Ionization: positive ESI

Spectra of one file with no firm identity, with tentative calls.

{"spectrumId": "F1", "precursorMz": 382.1619, "energy": 27.5, "rtS": 148, "mz": [60.0809,86.0963,104.1067,124.9996,184.0731,185.0765,382.1612], "intensity": [3,11,2,4,100,4,2], "ann": ["","C5H12N+","","C2H6O4P+","","","C15H29NO8P+ precursor"]}
-> Ion formula probably C15H29NO8P+.

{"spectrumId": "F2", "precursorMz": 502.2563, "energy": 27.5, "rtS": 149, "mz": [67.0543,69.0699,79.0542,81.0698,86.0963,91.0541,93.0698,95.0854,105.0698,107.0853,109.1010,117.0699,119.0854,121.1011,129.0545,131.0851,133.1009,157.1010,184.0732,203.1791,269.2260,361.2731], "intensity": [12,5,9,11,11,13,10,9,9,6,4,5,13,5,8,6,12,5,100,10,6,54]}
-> By mass alone: 133.1009 C10H13+, 131.0851 C10H11+, 129.0545 C6H9O3+, 119.0854 C9H11+, 117.0699 C9H9+, 107.0853 C8H11+, 105.0698 C8H9+, 95.0854 C7H11+, 93.0698 C7H9+, 91.0541 C7H7+, 86.0963 C5H12N+, 81.0698 C6H9+, 79.0542 C6H7+, 67.0543 C5H7+. Ranked ion formulas (unconfirmed): C24H41NO8P+ (score 0.42, explains 100%). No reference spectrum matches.

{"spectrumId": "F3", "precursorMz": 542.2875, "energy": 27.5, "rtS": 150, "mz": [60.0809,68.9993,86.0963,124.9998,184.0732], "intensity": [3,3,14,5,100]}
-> By mass alone: 86.0963 C5H12N+. Ranked ion formulas (unconfirmed): C27H45NO8P+ (score 0.39, explains 90%). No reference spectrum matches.

{"spectrumId": "F4", "precursorMz": 396.1777, "energy": 27.5, "rtS": 155, "mz": [60.0810,69.0544,85.0283,86.0963,101.0596,104.1068,124.9996,184.0732,185.0766,378.1661,396.1783], "intensity": [3,1,3,10,2,3,4,100,3,1,2], "ann": ["","","","C5H12N+","","","","","","","C16H31NO8P+ precursor"]}
-> Tentatively the lipid LPC 8:2;O (C16H30NO8P, [M+H]+).

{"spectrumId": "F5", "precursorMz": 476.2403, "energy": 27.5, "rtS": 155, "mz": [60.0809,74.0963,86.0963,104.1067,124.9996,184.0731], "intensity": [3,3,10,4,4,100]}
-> Ranked ion formulas (unconfirmed): C22H39NO8P+ (score 0.84, explains 100%); C27H35NNaO5+ (score 0.11, explains 100%). If right, neutral C22H38NO8P, [M+H]+. Under C22H39NO8P+: peaks explained: 104.1067 C5H14NO+, 86.0963 C5H12N+. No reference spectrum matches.

{"spectrumId": "F6", "precursorMz": 446.3261, "energy": 27.5, "rtS": 157, "mz": [69.0377,119.0854,135.0802,446.3236], "intensity": [34,100,30,34], "ann": ["","C9H11+","C9H11O+","C27H44NO4+ precursor"]}
-> Ion formula probably C27H44NO4+.

{"spectrumId": "F7", "precursorMz": 356.1463, "energy": 27.5, "rtS": 158, "mz": [60.0809,86.0963,99.0439,104.1067,124.9997,173.0801,184.0731,185.0774,338.1364,356.1461], "intensity": [3,11,2,2,4,2,100,2,2,3], "ann": ["","C5H12N+","","","C2H6O4P+","","","","","C13H27NO8P+ precursor"]}
-> Tentatively the lipid LPC 5:1;O (C13H26NO8P, [M+H]+).

{"spectrumId": "F8", "precursorMz": 472.3417, "energy": 27.5, "rtS": 159, "mz": [60.0810,68.9186,69.0497,79.0541,81.0698,85.0283,93.0698,119.0856,184.0731,316.2107,356.2422,472.3413], "intensity": [27,20,18,19,22,78,21,17,17,21,35,100], "ann": ["C3H10N+","","","C6H7+","C6H9+","C4H5O2+","C7H9+","C9H11+","","","","C29H46NO4+ precursor"]}
-> Ion formula probably C29H46NO4+.

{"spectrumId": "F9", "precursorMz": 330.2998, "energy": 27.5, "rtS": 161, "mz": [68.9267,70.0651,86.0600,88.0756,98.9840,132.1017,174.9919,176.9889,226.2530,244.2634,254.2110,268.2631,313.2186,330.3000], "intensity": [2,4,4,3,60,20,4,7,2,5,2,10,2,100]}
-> Ion formula C19H40NO3+; adduct and structure open. Another ion of the same compound would help confirm this.

{"spectrumId": "F10", "precursorMz": 452.2403, "energy": 27.5, "rtS": 164, "mz": [60.0810,86.0963,104.1069,124.9996,184.0731,185.0764,434.2286,452.2397], "intensity": [2,9,11,4,100,2,1,2], "ann": ["","C5H12N+","C5H14NO+","","","","","C20H39NO8P+ precursor"]}
-> Tentatively the lipid LPC 12:2;O (C20H38NO8P, [M+H]+).

{"spectrumId": "F11", "precursorMz": 318.2634, "energy": 27.5, "rtS": 164, "mz": [147.0802,197.1898,256.2628,270.2788,318.2629], "intensity": [74,44,30,43,100], "ann": ["C10H11O+","C13H25O+","C16H34NO+ (loss of CH2O3)","","C17H36NO4+ precursor"]}
-> Ion formula probably C17H36NO4+.

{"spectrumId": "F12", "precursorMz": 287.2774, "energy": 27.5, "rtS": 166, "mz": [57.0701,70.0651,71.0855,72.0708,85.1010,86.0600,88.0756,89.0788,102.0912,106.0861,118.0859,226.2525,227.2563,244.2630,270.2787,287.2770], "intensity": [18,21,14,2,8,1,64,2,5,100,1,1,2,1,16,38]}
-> Ion formula C17H36NO2+; adduct and structure open. What was isolated is the M+1 isotope of that ion.

{"spectrumId": "F13", "precursorMz": 342.1309, "energy": 27.5, "rtS": 167, "mz": [60.0809,85.0282,86.0963,104.1068,124.9996,159.0652,184.0731,185.0771,324.1194,342.1303], "intensity": [2,2,11,2,4,2,100,2,1,5], "ann": ["","","C5H12N+","","C2H6O4P+","","","","","C12H25NO8P+ precursor"]}
-> Likely formula C12H24NO8P ([M+H]+, ion C12H25NO8P+).
Chance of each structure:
  CC(=O)OCC(COP(=O)([O-])OCC[N+](C)(C)C)OC(C)=O as [M+H]+ (0.48)
  CC(=O)OC(C)C(=O)OCCOP(=O)(O)OCC[N+](C)(C)C as [M+H]+ (0.06)
  not listed (0.46)

{"spectrumId": "F14", "precursorMz": 570.3561, "energy": 27.5, "rtS": 168, "mz": [86.0962,184.0732], "intensity": [14,100], "ann": ["C5H12N+",""]}
-> Ion formula C30H53NO7P+; adduct and structure open. Likely class: Glycerophospholipids.

{"spectrumId": "F15", "precursorMz": 284.2584, "energy": 27.5, "rtS": 168, "mz": [57.0701,60.0809,71.0856,73.0284,86.0599,89.0595,102.0548,133.0858,239.1486,240.2319,284.2594], "intensity": [4,13,3,2,5,4,5,3,3,5,100], "ann": ["C4H9+","C3H10N+","C5H11+","C3H5O2+","C4H8NO+","","C4H8NO2+","","","C15H30NO+ (loss of C2H4O)","C17H34NO2+ precursor"]}
-> Ion formula probably C17H34NO2+.
Chance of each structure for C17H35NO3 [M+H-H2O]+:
  CCCCCCCCCCCCCNC(C(=O)O)C(C)O (0.27)
  not listed (0.73)

{"spectrumId": "F16", "precursorMz": 688.5199, "energy": 27.5, "rtS": 177, "mz": [68.8861,69.0257,89.0596,133.0856], "intensity": [30,35,100,68], "ann": ["","","C4H9O2+","C6H13O3+"]}
-> Likely formula C34H70O12 ([M+NH4]+, ion C34H74NO12+). Likely class: Organooxygen compounds.
Chance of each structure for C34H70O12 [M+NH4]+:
  CCCCCCCCCCCCOCCOCCOCCOCCOCCOCCOCCOCCOCCOCCOCCO (0.30)
  CCCCCCCOCCOCCOCCOCCOCCOCCOCCOCCOCCOCCOCCOCCCCC (0.04)
  CCCCCCOCCOCCOCCOCCOCCOCCOCCOCCOCCOCCOCCOCCCCCC (0.04)
  not listed (0.62)

{"spectrumId": "F17", "precursorMz": 600.4673, "energy": 27.5, "rtS": 179, "mz": [89.0595,115.0865,116.0704,116.0818,116.1068,117.0657,133.0857,133.1009], "intensity": [22,4,3,5,100,8,14,10], "ann": ["C4H9O2+","","","","","","C6H13O3+","C10H13+"]}
-> Ion formula probably C30H66NO10+.

{"spectrumId": "F18", "precursorMz": 644.4937, "energy": 27.5, "rtS": 179, "mz": [69.0430,89.0596,133.0856], "intensity": [17,100,58], "ann": ["","C4H9O2+","C6H13O3+"]}
-> Likely formula C32H66O11 ([M+NH4]+, ion C32H70NO11+). Likely class: Organooxygen compounds.
Chance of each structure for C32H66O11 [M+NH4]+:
  CCCCCCCCCCCCOCCOCCOCCOCCOCCOCCOCCOCCOCCOCCO (0.47)
  CCCCCCOCCOCCOCCOCCOCCOCCOCCOCCOCCOCCOCCCCCC (0.05)
  CCCCCCCOCCOCCOCCOCCOCCOCCOCCOCCOCCOCCOCCCCC (0.04)
  not listed (0.44)

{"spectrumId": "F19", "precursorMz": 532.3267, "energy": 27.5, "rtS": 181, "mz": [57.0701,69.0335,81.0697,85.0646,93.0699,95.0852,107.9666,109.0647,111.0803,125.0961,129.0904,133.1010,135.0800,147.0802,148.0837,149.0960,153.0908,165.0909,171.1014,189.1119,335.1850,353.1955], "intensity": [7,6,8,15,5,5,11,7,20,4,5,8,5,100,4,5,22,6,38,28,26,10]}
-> Ranked ion formulas (unconfirmed): C30H46NO7+ (score 0.86, explains 95%). Under C30H46NO7+: fragment formulas: 353.1955 C19H29O6+, 335.1850 C19H27O5+, 189.1119 C9H17O4+, 171.1014 C9H15O3+, 165.0909 C10H13O2+, 153.0908 C9H13O2+, 149.0960 C10H13O+, 147.0802 C10H11O+, 135.0800 C9H11O+, 133.1010 C10H13+, 129.0904 C7H13O2+, 125.0961 C8H13O+, 111.0803 C7H11O+, 109.0647 C7H9O+, 95.0852 C7H11+, 93.0699 C7H9+, 85.0646 C5H9O+, 81.0697 C6H9+, 69.0335 C4H5O+, 57.0701 C4H9+. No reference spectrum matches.

{"spectrumId": "F20", "precursorMz": 986.5973, "energy": 27.5, "rtS": 181, "mz": [69.0155,69.0335,79.0541,81.0698,85.0647,91.0540,93.0696,105.0699,109.0648,111.0801,125.0958,127.0754,133.1009,134.1043,147.0805,149.0959,153.0910,169.0861,171.1011,189.1120,337.2011,485.2879], "intensity": [5,2,2,3,4,11,2,3,4,8,2,3,100,4,3,19,7,1,15,17,7,9], "ann": ["","","","","C5H9O+","C7H7+ benzyl/tropylium","","","","C7H11O+","","","C10H13+","","","C10H13O+","C9H13O2+","","C9H15O3+","C9H17O4+","C19H29O5+","C29H41O6+"]}
-> [2M+NH4]+ of C29H40O6, probably CCCc1ccc(C2OC(C(O)CO)C3OC(c4ccc(CCC)cc4)OC(CCC)C3O2)cc1. Another ion of the same compound would help confirm this.

{"spectrumId": "F21", "precursorMz": 530.3471, "energy": 27.5, "rtS": 182, "mz": [69.0334,71.0489,81.0696,85.0646,91.0541,94.0029,109.0646,111.0799,127.0753,133.1010,134.1039,147.0797,149.0961,153.0905,171.1011,189.1118,197.9506,414.7186,415.3998,420.1994], "intensity": [2,2,3,6,7,2,3,7,4,100,5,3,16,6,9,12,2,2,2,2], "ann": ["","","","C5H9O+","C7H7+","","","C7H11O+","C7H11O2+","C10H13+","","","C10H13O+","C9H13O2+","C9H15O3+","C9H17O4+","","","",""]}
-> Likely formula C31H44O6 ([M+NH4]+, ion C31H48NO6+).

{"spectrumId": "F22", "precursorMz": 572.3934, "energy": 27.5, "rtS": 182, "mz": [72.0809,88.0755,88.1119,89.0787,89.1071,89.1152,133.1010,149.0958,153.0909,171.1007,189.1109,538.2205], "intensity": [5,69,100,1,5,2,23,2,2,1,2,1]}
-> By mass alone: 133.1010 C10H13+, 88.1119 C5H14N+, 88.0755 C4H10NO+, 72.0809 C4H10N+. Ranked ion formulas (unconfirmed): C34H54NO6+ (score 0.76, explains 76%). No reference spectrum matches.
